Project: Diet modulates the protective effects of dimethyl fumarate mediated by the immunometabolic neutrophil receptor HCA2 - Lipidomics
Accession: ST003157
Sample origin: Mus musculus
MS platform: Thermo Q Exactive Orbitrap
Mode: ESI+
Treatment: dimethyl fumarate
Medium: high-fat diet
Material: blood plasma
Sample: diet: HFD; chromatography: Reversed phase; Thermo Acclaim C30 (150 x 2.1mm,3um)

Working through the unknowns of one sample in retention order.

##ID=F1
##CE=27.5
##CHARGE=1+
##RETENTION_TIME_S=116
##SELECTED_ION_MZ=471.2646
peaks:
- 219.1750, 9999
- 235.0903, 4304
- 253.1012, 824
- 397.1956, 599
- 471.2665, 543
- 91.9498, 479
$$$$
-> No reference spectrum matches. Ranked ion formulas (unconfirmed): C28H40O4P+ (79% of fragment height).

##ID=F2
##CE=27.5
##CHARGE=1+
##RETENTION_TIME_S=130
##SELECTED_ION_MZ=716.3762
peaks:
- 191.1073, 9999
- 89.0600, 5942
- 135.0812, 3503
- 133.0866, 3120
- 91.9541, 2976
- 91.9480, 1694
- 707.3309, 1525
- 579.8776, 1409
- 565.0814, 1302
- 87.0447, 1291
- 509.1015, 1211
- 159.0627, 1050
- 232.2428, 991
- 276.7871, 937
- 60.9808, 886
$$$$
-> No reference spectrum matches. No confident formula. Low-mass fragments fit 89.0600 C4H9O2+, 87.0447 C4H7O2+. Commonly read as 89.0600 (polyethylene glycol unit), though other structures fit.

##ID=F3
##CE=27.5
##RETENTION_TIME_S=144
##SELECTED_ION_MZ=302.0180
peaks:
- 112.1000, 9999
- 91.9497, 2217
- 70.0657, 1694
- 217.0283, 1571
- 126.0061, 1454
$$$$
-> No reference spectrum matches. Ranked ion formulas (unconfirmed): C11H13ClN3OS2+ (71% of fragment height). Low-mass fragments fit 70.0657 C4H8N+. Commonly read as 70.0657 (proline immonium), though other structures fit.

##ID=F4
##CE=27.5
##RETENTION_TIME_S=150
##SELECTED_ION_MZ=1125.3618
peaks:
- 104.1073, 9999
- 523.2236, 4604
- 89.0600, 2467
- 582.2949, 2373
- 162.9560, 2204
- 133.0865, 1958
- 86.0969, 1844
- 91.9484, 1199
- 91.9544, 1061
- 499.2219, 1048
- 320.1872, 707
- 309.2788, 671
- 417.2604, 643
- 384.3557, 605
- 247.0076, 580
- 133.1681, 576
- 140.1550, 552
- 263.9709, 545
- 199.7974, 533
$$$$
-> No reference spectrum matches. No confident formula. Low-mass fragments fit 104.1073 C5H14NO+, 89.0600 C4H9O2+, 86.0969 C5H12N+. Commonly read as 104.1073 (choline), 89.0600 (polyethylene glycol unit), 86.0969 (leucine or isoleucine immonium), though other structures fit. The spectrum may be mixed.

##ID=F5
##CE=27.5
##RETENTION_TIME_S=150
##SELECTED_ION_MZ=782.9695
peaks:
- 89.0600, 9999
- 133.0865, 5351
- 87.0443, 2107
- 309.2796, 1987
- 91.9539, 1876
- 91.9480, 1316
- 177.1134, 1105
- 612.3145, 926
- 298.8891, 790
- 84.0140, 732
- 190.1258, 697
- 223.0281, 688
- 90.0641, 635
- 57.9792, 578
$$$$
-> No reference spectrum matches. No confident formula. Low-mass fragments fit 89.0600 C4H9O2+, 87.0443 C4H7O2+. Commonly read as 89.0600 (polyethylene glycol unit), though other structures fit. The spectrum may be mixed.

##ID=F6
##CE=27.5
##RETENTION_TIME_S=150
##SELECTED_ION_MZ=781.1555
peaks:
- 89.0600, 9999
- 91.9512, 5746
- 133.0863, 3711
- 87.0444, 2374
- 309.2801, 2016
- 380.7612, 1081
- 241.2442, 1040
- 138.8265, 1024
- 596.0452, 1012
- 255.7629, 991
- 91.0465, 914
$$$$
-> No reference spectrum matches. No confident formula. Low-mass fragments fit 89.0600 C4H9O2+, 87.0444 C4H7O2+. Commonly read as 89.0600 (polyethylene glycol unit), though other structures fit.

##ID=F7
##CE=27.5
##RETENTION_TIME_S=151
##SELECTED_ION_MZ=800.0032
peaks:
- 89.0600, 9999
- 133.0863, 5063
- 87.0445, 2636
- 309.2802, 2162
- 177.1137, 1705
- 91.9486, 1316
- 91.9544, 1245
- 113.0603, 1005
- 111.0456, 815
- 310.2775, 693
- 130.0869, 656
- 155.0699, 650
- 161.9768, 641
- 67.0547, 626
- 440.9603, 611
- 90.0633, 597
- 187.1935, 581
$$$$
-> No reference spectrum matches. No confident formula. Low-mass fragments fit 111.0456 C6H7O2+, 89.0600 C4H9O2+, 87.0445 C4H7O2+, 67.0547 C5H7+. Commonly read as 89.0600 (polyethylene glycol unit), though other structures fit.

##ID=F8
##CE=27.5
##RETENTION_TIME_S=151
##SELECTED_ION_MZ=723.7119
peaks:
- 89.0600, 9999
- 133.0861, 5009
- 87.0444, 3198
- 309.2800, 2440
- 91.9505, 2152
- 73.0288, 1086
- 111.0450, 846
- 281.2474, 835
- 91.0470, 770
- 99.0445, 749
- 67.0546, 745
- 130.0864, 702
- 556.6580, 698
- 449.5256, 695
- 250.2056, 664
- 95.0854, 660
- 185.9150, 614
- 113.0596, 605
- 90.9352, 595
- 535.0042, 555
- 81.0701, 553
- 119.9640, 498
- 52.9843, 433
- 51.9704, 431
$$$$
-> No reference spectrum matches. No confident formula. Low-mass fragments fit 89.0600 C4H9O2+, 87.0444 C4H7O2+, 81.0701 C6H9+, 73.0288 C3H5O2+, 67.0546 C5H7+. Commonly read as 89.0600 (polyethylene glycol unit), though other structures fit.

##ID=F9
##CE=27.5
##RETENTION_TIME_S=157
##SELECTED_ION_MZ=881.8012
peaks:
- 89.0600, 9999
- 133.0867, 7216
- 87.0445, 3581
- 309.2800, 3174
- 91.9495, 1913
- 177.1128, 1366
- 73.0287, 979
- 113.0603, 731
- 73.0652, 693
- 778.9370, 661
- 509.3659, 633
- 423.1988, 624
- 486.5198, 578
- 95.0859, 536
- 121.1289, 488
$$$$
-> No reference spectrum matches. No confident formula. Low-mass fragments fit 95.0859 C7H11+, 89.0600 C4H9O2+, 87.0445 C4H7O2+, 73.0287 C3H5O2+. Commonly read as 89.0600 (polyethylene glycol unit), though other structures fit.

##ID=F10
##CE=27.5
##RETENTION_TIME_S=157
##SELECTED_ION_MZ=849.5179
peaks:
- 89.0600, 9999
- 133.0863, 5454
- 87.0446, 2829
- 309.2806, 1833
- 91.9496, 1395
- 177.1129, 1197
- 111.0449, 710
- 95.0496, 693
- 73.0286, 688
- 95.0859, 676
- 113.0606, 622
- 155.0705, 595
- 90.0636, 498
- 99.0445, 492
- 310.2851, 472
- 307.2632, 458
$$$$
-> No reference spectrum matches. No confident formula. Low-mass fragments fit 95.0859 C7H11+, 89.0600 C4H9O2+, 87.0446 C4H7O2+, 73.0286 C3H5O2+. Commonly read as 89.0600 (polyethylene glycol unit), though other structures fit.

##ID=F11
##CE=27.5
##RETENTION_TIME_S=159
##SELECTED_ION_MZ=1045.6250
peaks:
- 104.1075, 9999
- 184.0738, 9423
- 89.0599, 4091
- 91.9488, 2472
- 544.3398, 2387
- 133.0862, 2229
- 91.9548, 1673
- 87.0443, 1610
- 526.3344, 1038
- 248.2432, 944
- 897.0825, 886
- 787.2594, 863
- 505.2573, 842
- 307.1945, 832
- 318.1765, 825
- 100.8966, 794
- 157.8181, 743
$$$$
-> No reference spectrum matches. No confident formula. Low-mass fragments fit 104.1075 C5H14NO+, 89.0599 C4H9O2+, 87.0443 C4H7O2+. Commonly read as 104.1075 (choline), 89.0599 (polyethylene glycol unit), though other structures fit.

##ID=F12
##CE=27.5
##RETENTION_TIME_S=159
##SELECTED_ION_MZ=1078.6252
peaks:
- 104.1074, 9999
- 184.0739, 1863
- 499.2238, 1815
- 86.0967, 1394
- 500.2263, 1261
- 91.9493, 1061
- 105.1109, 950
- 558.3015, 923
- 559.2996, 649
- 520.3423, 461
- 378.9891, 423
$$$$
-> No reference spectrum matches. No confident formula. Low-mass fragments fit 104.1074 C5H14NO+, 86.0967 C5H12N+. Commonly read as 104.1074 (choline), though other structures fit.

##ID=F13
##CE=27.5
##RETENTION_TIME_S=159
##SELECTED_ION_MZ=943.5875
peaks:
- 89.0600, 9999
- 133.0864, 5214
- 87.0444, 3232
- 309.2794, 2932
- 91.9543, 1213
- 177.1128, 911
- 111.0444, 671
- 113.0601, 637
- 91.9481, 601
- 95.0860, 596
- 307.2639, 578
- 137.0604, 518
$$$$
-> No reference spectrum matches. No confident formula. Low-mass fragments fit 95.0860 C7H11+, 89.0600 C4H9O2+, 87.0444 C4H7O2+. Commonly read as 89.0600 (polyethylene glycol unit), though other structures fit.

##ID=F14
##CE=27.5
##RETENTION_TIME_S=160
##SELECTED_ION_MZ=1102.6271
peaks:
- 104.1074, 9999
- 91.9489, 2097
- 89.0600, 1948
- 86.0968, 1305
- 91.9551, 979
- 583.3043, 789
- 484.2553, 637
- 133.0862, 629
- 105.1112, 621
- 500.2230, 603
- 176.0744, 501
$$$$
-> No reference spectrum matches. No confident formula. Low-mass fragments fit 104.1074 C5H14NO+, 89.0600 C4H9O2+, 86.0968 C5H12N+. Commonly read as 104.1074 (choline), 89.0600 (polyethylene glycol unit), though other structures fit.

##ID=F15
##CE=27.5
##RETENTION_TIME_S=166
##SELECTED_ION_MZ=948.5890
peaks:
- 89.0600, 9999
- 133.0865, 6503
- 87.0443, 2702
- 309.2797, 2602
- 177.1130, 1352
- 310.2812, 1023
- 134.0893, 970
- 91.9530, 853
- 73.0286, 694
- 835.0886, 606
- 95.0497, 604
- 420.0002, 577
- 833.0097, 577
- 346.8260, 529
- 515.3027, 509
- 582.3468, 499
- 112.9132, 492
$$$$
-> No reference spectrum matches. No confident formula. Low-mass fragments fit 89.0600 C4H9O2+, 87.0443 C4H7O2+, 73.0286 C3H5O2+. Commonly read as 89.0600 (polyethylene glycol unit), though other structures fit. The spectrum may be mixed.

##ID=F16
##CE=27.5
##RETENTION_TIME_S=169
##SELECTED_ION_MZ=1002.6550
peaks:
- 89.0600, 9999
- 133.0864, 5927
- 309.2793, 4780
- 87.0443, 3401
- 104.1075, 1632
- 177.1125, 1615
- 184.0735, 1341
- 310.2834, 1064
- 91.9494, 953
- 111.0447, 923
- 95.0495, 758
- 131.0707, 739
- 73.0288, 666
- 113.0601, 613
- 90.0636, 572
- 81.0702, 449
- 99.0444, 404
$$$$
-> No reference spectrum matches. No confident formula. Low-mass fragments fit 104.1075 C5H14NO+, 89.0600 C4H9O2+, 87.0443 C4H7O2+, 73.0288 C3H5O2+. Commonly read as 104.1075 (choline), 89.0600 (polyethylene glycol unit), though other structures fit. The spectrum may be mixed.

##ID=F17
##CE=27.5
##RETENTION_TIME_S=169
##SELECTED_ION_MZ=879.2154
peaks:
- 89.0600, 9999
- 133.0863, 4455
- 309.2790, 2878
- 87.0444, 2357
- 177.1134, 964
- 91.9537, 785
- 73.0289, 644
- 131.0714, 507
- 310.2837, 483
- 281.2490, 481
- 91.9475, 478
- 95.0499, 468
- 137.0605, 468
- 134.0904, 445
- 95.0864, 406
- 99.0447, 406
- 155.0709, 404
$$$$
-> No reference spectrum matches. No confident formula. Low-mass fragments fit 89.0600 C4H9O2+, 87.0444 C4H7O2+, 73.0289 C3H5O2+. Commonly read as 89.0600 (polyethylene glycol unit), though other structures fit. The spectrum may be mixed.

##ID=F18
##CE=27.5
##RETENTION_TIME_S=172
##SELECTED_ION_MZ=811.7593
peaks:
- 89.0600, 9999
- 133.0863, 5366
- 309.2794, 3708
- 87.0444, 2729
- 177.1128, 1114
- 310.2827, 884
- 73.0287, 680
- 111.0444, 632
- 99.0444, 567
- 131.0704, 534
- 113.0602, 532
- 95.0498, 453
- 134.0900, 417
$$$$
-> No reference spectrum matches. No confident formula. Low-mass fragments fit 89.0600 C4H9O2+, 87.0444 C4H7O2+, 73.0287 C3H5O2+. Commonly read as 89.0600 (polyethylene glycol unit), though other structures fit. The spectrum may be mixed.

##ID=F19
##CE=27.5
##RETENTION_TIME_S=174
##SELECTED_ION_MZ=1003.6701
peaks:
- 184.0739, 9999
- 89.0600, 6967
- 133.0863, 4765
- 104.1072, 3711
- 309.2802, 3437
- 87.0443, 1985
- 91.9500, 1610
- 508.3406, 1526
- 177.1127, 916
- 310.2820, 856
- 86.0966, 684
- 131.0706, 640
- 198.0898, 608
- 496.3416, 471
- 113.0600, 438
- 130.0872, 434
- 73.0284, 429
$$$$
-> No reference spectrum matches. No confident formula. Low-mass fragments fit 104.1072 C5H14NO+, 89.0600 C4H9O2+, 87.0443 C4H7O2+, 86.0966 C5H12N+. Commonly read as 104.1072 (choline), 89.0600 (polyethylene glycol unit), though other structures fit. The spectrum may be mixed.
